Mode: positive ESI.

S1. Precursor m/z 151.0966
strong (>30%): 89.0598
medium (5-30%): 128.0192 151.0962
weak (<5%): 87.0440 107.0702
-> [M+H]+ of C6H14O4, probably Triethylene glycol, OCCOCCOCCO. Class: Organooxygen compounds. It comes off at 66 s.
Ranked candidates for C6H14O4 [M+H]+: Triethylene glycol, OCCOCCOCCO (79%) | none of these (21%)

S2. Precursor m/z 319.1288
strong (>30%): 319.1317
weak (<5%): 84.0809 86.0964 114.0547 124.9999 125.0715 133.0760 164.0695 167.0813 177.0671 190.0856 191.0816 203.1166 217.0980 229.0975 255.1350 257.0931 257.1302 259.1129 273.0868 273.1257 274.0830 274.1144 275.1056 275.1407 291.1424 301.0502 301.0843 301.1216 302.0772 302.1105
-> Mass differences fit C2H6O to 273.0868, C5H7NO3 to 190.0856. Fragments with one fitting formula: 167.0813 C8H11N2O2+, 133.0760 C8H9N2+, 125.0715 C6H9N2O+, 86.0964 C5H12N+, 84.0809 C5H10N+. No confident formula. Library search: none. It comes off at 67 s.

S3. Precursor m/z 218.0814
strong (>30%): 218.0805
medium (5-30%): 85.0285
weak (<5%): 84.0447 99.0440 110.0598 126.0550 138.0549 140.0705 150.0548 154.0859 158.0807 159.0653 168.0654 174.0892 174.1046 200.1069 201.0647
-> Composition C12H12NO3+; not identified further. A better scan would help confirm this. It comes off at 68 s.

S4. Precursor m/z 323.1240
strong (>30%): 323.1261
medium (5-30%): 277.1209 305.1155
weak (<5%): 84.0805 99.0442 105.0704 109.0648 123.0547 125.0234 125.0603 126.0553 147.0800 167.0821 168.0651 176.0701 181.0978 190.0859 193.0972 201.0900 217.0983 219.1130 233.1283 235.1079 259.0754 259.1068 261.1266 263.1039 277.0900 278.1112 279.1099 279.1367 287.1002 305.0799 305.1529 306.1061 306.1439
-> Mass differences fit CH2O2 + H2O to 259.1068. Fragments with one fitting formula: 168.0651 C8H10NO3+, 147.0800 C10H11O+, 125.0234 C6H5O3+, 109.0648 C7H9O+, 105.0704 C8H9+. No confident formula. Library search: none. It comes off at 72 s.

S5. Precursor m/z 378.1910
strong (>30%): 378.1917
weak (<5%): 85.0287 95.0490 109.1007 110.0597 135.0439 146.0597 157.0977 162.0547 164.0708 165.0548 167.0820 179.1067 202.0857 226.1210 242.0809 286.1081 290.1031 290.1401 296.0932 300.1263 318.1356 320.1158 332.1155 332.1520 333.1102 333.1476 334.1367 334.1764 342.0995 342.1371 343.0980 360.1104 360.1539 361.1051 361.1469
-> Best ion formula, uncertain: C20H28NO6+. A better scan would help confirm this. It comes off at 88 s.

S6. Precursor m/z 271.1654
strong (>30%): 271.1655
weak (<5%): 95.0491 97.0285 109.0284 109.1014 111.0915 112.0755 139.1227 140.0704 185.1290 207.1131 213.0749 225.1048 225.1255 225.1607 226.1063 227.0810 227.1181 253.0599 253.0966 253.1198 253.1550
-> Mass differences fit H2O to 253.1550, CH2O2 to 225.1607, C5H8O4 to 139.1227. Likely formula C13H22N2O4 ([M+H]+, ion C13H23N2O4+). Class: Carboxylic acids and derivatives. It comes off at 93 s.

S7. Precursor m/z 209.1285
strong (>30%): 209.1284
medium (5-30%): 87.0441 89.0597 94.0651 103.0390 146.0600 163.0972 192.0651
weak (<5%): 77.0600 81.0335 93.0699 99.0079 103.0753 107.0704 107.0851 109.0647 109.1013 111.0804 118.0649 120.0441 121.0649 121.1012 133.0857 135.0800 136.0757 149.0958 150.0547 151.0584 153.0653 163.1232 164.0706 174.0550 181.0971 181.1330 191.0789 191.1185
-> Mass differences fit H2O to 191.1185, CH2O2 to 163.1232, C3H9N to 150.0547. Best ion formula, uncertain: C11H17N2O2+. It comes off at 104 s.

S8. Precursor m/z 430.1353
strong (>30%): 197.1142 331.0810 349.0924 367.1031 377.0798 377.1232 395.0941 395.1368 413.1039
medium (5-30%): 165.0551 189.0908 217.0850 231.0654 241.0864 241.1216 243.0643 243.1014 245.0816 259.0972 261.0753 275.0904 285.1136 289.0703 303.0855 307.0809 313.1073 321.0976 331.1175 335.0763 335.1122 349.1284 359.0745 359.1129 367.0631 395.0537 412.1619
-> Likely formula C18H20O11 ([M+NH4]+, ion C18H24NO11+). It comes off at 105 s.

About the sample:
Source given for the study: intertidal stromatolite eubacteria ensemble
MS platform: Q Exactive
Preparation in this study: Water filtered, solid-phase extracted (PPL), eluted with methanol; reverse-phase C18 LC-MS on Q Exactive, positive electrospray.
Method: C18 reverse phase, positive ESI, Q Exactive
Setting: stromatolite barrage pool
Material: pool water (dissolved organic matter)
Site: S1
Study: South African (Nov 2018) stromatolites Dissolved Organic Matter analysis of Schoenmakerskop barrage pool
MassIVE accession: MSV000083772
